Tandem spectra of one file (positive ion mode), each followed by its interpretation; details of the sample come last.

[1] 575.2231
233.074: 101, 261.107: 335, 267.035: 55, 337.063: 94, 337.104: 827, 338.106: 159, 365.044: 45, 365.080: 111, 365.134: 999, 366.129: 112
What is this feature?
Ion C31H36NaO9+, likely [M+Na]+ of C31H36O9; structure open. This scan alone may not settle the call. RT 5.0 min.
Annotated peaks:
  365.134 C20H22NaO5+
  261.107 C13H18NaO4+

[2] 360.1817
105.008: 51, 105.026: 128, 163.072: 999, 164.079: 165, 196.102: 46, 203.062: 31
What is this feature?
Ion formula C20H26NO5+; adduct and structure open. This scan alone may not settle the call. Much of the strong signal is not assigned to this ion. RT 4.9 min.

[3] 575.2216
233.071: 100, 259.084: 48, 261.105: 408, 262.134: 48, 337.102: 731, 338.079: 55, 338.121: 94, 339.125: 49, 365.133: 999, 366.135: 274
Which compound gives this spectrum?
Ion C31H36NaO9+, likely [M+Na]+ of C31H36O9; structure open. RT 5.0 min.
Annotated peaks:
  365.133 C20H22NaO5+
  339.125 C20H19O5+
  337.102 C18H18NaO5+
  259.084 C11H15O7+

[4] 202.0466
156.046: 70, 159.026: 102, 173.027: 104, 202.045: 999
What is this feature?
Ion formula probably C9H9NNaO3+. RT 5.0 min.

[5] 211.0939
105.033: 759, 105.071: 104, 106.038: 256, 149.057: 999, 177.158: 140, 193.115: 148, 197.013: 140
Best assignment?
Ion formula C11H15O4+; adduct and structure open. This scan alone may not settle the call. Much of the strong signal is not assigned to this ion. RT 4.8 min.

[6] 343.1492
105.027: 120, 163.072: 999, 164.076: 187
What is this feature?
Ion formula C20H23O5+; adduct and structure open. This scan alone may not settle the call. Much of the strong signal is not assigned to this ion. RT 5.3 min.

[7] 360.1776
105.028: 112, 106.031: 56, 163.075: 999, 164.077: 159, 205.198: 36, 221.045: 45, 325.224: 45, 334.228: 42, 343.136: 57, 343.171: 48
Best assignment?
Tentatively Di(propylene glycol) dibenzoate, CC(COCC(C)OC(=O)c1ccccc1)OC(=O)c1ccccc1 or a related isomer (C20H22O5, [M+NH4]+). This scan alone may not settle the call. RT 4.9 min.
Annotated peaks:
  221.045 C11H9O5+
  163.075 C10H11O2+
Possible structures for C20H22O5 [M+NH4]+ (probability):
  Di(propylene glycol) dibenzoate, CC(COCC(C)OC(=O)c1ccccc1)OC(=O)c1ccccc1: 0.26
  2-(2-benzoyloxypropoxy)propyl benzoate, CC(COC(=O)c1ccccc1)OCC(C)OC(=O)c1ccccc1: 0.09
  2-(1-benzoyloxypropan-2-yloxy)propyl benzoate, CC(COC(=O)c1ccccc1)OC(C)COC(=O)c1ccccc1: 0.08
  3-(3-benzoyloxypropoxy)propyl benzoate, O=C(OCCCOCCCOC(=O)c1ccccc1)c1ccccc1: 0.06
  not listed: 0.51

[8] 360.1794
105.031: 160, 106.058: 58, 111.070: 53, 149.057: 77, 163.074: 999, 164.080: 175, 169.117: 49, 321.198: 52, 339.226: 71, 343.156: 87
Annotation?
Likely Di(propylene glycol) dibenzoate, CC(COCC(C)OC(=O)c1ccccc1)OC(=O)c1ccccc1 or a close isomer (C20H22O5, [M+NH4]+). Likely class: Benzene and substituted derivatives. This scan alone may not settle the call. RT 4.9 min.
Annotated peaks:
  343.156 C20H23O5+ (NH3 lost)
  163.074 C10H11O2+
Possible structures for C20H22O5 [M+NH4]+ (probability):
  Di(propylene glycol) dibenzoate, CC(COCC(C)OC(=O)c1ccccc1)OC(=O)c1ccccc1: 0.46
  2-(2-benzoyloxypropoxy)propyl benzoate, CC(COC(=O)c1ccccc1)OCC(C)OC(=O)c1ccccc1: 0.19
  2-(1-benzoyloxypropan-2-yloxy)propyl benzoate, CC(COC(=O)c1ccccc1)OC(C)COC(=O)c1ccccc1: 0.09
  3-(3-benzoyloxypropoxy)propyl benzoate, O=C(OCCCOCCCOC(=O)c1ccccc1)c1ccccc1: 0.08
  not listed: 0.18

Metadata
Mass spectrometer: maXis
Run type: blank
Method: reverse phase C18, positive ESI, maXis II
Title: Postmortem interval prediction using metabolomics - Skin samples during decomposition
